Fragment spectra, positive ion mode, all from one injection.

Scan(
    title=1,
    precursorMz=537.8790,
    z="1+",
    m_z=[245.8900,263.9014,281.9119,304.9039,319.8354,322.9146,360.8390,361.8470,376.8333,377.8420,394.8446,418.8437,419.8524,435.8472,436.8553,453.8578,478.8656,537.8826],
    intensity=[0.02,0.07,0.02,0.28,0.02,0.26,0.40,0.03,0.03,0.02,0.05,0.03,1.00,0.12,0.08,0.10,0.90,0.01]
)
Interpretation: Reads as inorganic or metal-containing ion. (p = 0.80). Retention 685 s.

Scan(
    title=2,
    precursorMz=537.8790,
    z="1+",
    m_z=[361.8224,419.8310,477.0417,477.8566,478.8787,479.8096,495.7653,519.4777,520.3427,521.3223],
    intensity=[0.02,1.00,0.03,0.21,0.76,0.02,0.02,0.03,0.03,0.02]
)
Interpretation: Reads as inorganic or metal-containing ion. This scan alone may not settle the call. (p = 0.76). Retention 686 s.

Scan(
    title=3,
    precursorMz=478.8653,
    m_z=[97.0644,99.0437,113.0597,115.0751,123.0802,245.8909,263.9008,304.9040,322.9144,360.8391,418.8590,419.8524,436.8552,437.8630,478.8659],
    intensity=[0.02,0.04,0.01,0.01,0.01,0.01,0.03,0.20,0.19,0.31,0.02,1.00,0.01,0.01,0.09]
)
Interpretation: Reads as inorganic or metal-containing ion. (p = 0.80). Retention 688 s.

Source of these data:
Instrument: LTQ Velos ETD
Method: LC-MS/MS lipidomics positive mode
Run type: blank
Data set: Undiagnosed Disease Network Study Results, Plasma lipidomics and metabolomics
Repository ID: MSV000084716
